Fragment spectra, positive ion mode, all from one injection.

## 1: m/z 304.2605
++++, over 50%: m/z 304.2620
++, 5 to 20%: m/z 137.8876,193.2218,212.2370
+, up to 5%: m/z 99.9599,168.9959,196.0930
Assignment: Ion formula C18H35NNaO+; adduct and structure open. Another ion of the same compound would help confirm this. Eluted at 39.8 min.

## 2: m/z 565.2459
++++, over 50%: m/z 223.0518 [C11H12O3P+],279.1142 [C15H20O3P+],453.1220 [C21H27O7P2+],509.1846 [C25H35O7P2+]
+++, 20 to 50%: m/z 215.1430 [C15H19O+],271.2054 [C19H27O+],335.1771 [C19H28O3P+],565.2453 [precursor]
++, 5 to 20%: m/z 128.9535,159.0806 [C11H11O+],193.0412,213.1638 [C16H21+],241.0624 [C11H14O4P+],297.1248 [C15H22O4P+],377.0919 [C15H23O7P2+],397.0580,493.3850
+, up to 5%: m/z 243.1750 [C17H23O+]
Assignment: Best ion formula, uncertain: C29H43O7P2+. (p = 0.58). Eluted at 37.9 min.

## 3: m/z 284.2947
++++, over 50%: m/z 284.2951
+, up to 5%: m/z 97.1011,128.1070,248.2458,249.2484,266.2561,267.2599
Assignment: Best ion formula, uncertain: C18H38NO+. A better scan would help confirm this. Eluted at 40.3 min.

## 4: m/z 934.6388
++++, over 50%: m/z 415.1747 [C23H27O7+],471.2376 [C27H35O7+],527.3006 [C31H43O7+]
+++, 20 to 50%: m/z 219.1746 [C15H23O+]
++, 5 to 20%: m/z 163.1122 [C11H15O+],164.9215,384.4163,463.2350,484.2661,563.2256,576.7448,583.3527,611.0881,616.7466,619.2888,675.3511,731.4083,791.4783
Assignment: [M+NH4]+ of C56H84O10; best candidate, uncertain: CC(C)(C)c1cc(CCC(=O)OCC(CO)(COC(=O)CCc2cc(C(C)(C)C)c(O)c(C(C)(C)C)c2)COC(=O)CCc2cc(C(C)(C)C)c(O)c(C(C)(C)C)c2)cc(C(C)(C)C)c1O. (p = 0.66). Eluted at 41.2 min.
Structure candidates for C56H84O10 [M+NH4]+, most likely first: CC(C)(C)c1cc(CCC(=O)OCC(CO)(COC(=O)CCc2cc(C(C)(C)C)c(O)c(C(C)(C)C)c2)COC(=O)CCc2cc(C(C)(C)C)c(O)c(C(C)(C)C)c2)cc(C(C)(C)C)c1O, p=0.66; not listed, p=0.34

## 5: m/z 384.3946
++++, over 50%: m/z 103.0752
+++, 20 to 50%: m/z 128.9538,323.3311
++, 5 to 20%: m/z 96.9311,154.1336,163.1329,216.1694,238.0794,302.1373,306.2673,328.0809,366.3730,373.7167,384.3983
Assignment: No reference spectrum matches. No confident formula. Small ions: 163.1329 C8H19O3+, 154.1336 C8H16N3+, 103.0752 C5H11O2+. Eluted at 40.2 min.

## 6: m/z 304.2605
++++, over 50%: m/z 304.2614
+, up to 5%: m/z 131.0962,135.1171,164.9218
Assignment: Ion formula C18H35NNaO+; adduct and structure open. Another ion of the same compound would help confirm this. Eluted at 38.7 min.

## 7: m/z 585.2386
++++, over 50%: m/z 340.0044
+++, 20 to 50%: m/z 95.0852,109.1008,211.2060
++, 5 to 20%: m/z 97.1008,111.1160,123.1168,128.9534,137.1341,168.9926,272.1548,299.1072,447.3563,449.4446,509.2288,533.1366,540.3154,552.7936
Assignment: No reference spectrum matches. No confident formula. Small ions: 123.1168 C9H15+, 109.1008 C8H13+, 97.1008 C7H13+, 95.0852 C7H11+. Eluted at 39.1 min.

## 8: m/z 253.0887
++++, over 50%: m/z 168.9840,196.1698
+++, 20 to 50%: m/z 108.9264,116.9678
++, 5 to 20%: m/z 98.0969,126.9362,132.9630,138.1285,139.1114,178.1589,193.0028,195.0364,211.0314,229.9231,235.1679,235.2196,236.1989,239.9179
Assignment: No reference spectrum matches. No confident formula. Eluted at 39.6 min.

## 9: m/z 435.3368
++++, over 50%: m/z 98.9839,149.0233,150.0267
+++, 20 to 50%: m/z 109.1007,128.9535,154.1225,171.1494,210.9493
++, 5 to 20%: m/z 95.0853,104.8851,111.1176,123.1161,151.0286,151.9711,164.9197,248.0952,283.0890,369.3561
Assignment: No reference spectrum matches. No confident formula. Small ions: 171.1494 C9H19N2O+, 111.1176 C8H15+, 109.1007 C8H13+, 95.0853 C7H11+. Eluted at 41.5 min.

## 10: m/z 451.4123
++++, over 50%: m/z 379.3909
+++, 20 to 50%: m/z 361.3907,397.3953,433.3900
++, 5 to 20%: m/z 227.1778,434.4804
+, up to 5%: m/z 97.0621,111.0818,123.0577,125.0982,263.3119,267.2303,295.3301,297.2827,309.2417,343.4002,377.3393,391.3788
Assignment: Ion formula C29H55O3+; adduct and structure open. A better scan would help confirm this. Eluted at 40.8 min.

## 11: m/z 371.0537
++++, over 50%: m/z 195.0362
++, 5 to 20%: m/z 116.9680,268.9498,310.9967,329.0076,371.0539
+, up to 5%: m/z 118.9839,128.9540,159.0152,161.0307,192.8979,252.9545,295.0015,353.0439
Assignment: Likely metal adduct ion. (p = 0.78). Eluted at 41.5 min.

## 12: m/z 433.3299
++++, over 50%: m/z 98.9840,149.0234 [C8H5O3+]
++, 5 to 20%: m/z 128.9536,167.0337 [C8H7O4+],208.9525,210.9496,238.9998
+, up to 5%: m/z 95.0853 [C7H11+],109.1012,205.1594,206.9771,214.1656,302.7680,307.9022,354.6934,380.3257,415.3590,431.0032
Assignment: Best ion formula, uncertain: C27H45O4+. (p = 0.58). Eluted at 40.1 min.
Structure candidates for C27H44O4 [M+H]+, most likely first: 2-O-decyl 1-O-nonyl benzene-1,2-dicarboxylate, CCCCCCCCCCOC(=O)c1ccccc1C(=O)OCCCCCCCCC, p=0.16; not listed, p=0.84

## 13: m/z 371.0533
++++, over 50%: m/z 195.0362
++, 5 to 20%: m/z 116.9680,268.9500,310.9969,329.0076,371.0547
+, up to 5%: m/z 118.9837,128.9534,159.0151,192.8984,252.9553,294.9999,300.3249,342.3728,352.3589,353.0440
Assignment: Likely metal adduct ion. A better scan would help confirm this. (p = 0.76). Eluted at 40.2 min.

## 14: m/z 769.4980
++++, over 50%: m/z 311.2581 [C19H35O3+],339.2894 [C21H39O3+]
+++, 20 to 50%: m/z 120.9661
++, 5 to 20%: m/z 97.1008 [C7H13+],135.1172 [C10H15+],184.0730 [C9H12O4+•],195.0027 [C3H9NaO6P+],431.2166 [C19H37NaO7P+],459.2474 [C21H41NaO7P+],465.2346
+, up to 5%: m/z 95.0852 [C7H11+],109.1004,121.1012 [C9H13+],123.1173,149.1325,333.2392 [C19H34NaO3+],361.2719 [C21H38NaO3+],463.2210
Assignment: Best ion formula, uncertain: C40H75NaO10P+. (p = 0.69). Eluted at 41.5 min.

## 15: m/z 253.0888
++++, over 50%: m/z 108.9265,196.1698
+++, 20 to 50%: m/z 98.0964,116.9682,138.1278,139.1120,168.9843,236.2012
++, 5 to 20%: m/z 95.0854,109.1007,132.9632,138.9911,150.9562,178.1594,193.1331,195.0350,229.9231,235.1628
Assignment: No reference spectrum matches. No confident formula. Small ions: 139.1120 C9H15O+, 109.1007 C8H13+, 95.0854 C7H11+. Eluted at 38.5 min.

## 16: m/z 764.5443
++++, over 50%: m/z 184.0735 [C5H15NO4P+]
+++, 20 to 50%: m/z 339.2900 [C21H39O3+]
++, 5 to 20%: m/z 93.0685,128.9530,256.1460,267.3027,343.8604,409.1763 [C21H30O6P+],435.1826,455.2100,545.5391,623.5030 [C34H72O7P+],625.7360,647.8701,652.7066,663.7426,725.4709,764.5536
Assignment: Best ion formula, uncertain: C40H79NO10P+. A better scan would help confirm this. (p = 0.68). Eluted at 41.3 min.

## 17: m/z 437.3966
++++, over 50%: m/z 95.0853 [C7H11+],97.1010 [C7H13+],109.1011 [C8H13+],111.1167 [C8H15+],123.1168 [C9H15+]
+++, 20 to 50%: m/z 125.1325 [C9H17+],137.1326 [C10H17+],151.1482 [C11H19+],239.2370 [C16H31O+],329.3206,337.3462 [C23H45O+],347.3307 [C24H43O+],365.3415 [C24H45O2+],437.3982 [precursor]
++, 5 to 20%: m/z 121.1012 [C9H13+],135.1172 [C10H15+],165.1636 [C12H21+],191.1797 [C14H23+]
Assignment: Best ion formula, uncertain: C28H53O3+. (p = 0.72). Eluted at 39.3 min.

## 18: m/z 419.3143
++++, over 50%: m/z 149.0234 [C8H5O3+]
+, up to 5%: m/z 147.1167,148.1199,165.0296,167.0338 [C8H7O4+],182.0299,197.9300,229.0032,230.0061,231.0063,362.1006,363.1015
Assignment: Likely formula C26H42O4 ([M+H]+, ion C26H43O4+). (p = 0.82). Eluted at 37.5 min.
Structure candidates for C26H42O4 [M+H]+, most likely first: Diisononyl phthalate, CC(C)CCCCCCOC(=O)c1ccccc1C(=O)OCCCCCCC(C)C, p=0.13; Octyl decyl phthalate, CCCCCCCCCCOC(=O)c1ccccc1C(=O)OCCCCCCCC, p=0.07; Dinonyl phthalate, CCCCCCCCCOC(=O)c1ccccc1C(=O)OCCCCCCCCC, p=0.07; 1-O-dodecyl 2-O-(4-methylpentyl) benzene-1,2-dicarboxylate, CCCCCCCCCCCCOC(=O)c1ccccc1C(=O)OCCCC(C)C, p=0.06; 1-O-heptyl 2-O-(9-methyldecyl) benzene-1,2-dicarboxylate, CCCCCCCOC(=O)c1ccccc1C(=O)OCCCCCCCCC(C)C, p=0.04; not listed, p=0.63

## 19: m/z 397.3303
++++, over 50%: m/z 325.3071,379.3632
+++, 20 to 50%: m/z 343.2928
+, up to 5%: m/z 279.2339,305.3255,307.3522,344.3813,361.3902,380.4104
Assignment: Best ion formula, uncertain: C24H45O4+. A better scan would help confirm this. Eluted at 38.9 min.

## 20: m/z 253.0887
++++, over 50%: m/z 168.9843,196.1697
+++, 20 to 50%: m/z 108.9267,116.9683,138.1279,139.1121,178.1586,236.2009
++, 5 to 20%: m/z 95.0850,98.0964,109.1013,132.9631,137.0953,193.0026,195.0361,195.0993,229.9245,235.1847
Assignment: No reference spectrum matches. No confident formula. Small ions: 139.1121 C9H15O+, 109.1013 C8H13+, 95.0850 C7H11+. Eluted at 40.6 min.

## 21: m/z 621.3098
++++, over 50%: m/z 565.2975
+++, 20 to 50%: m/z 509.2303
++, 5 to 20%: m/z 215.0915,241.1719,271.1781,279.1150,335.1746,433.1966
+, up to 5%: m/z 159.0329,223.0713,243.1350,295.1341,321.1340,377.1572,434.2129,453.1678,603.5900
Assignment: Ion formula C33H51O7P2+; adduct and structure open. A better scan would help confirm this. Some main peaks are unassigned, so the spectrum may be mixed. Eluted at 38.8 min.

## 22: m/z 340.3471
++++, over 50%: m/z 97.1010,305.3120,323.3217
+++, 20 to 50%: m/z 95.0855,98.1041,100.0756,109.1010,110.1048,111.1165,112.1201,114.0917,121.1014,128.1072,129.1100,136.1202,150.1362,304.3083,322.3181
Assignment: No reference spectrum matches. No confident formula. Mass differences fit NH3 to 323.3217, H2O + NH3 to 305.3120. Small ions: 128.1072 C7H14NO+, 121.1014 C9H13+, 114.0917 C6H12NO+, 111.1165 C8H15+, 109.1010 C8H13+, 100.0756 C5H10NO+, 97.1010 C7H13+, 95.0855 C7H11+. Eluted at 37.5 min.

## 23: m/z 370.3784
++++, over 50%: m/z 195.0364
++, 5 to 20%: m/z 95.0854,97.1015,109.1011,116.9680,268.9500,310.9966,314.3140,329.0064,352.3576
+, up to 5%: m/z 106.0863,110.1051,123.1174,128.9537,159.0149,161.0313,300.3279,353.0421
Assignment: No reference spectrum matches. No confident formula. Small ions: 109.1011 C8H13+, 97.1015 C7H13+, 95.0854 C7H11+. Eluted at 38.6 min.

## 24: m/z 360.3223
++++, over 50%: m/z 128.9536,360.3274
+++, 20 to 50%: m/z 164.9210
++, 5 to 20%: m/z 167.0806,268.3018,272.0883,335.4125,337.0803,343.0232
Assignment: Best ion formula, uncertain: C22H43NNaO+. Another ion of the same compound would help confirm this. Eluted at 39.2 min.

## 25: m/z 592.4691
++++, over 50%: m/z 104.1069 [C5H14NO+],592.4700 [precursor]
+++, 20 to 50%: m/z 184.0735 [C5H15NO4P+]
++, 5 to 20%: m/z 531.3188
+, up to 5%: m/z 124.9999,167.9798
Assignment: Likely formula C32H66NO6P ([M+H]+, ion C32H67NO6P+). Class: Glycerophospholipids. (p = 0.98). Eluted at 41.0 min.

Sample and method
Organism or sample type: Homo sapiens
Mass spectrometer: LTQ Orbitrap Velos
Study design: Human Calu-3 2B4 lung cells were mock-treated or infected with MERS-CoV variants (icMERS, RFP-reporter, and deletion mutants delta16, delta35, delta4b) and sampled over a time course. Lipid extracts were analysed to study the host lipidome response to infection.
Material: Calu-3 2B4 cells
Treatment: MERS-CoV delta4b mutant infection
Method: lipidomics, positive mode
Time: 3 hours
Dataset: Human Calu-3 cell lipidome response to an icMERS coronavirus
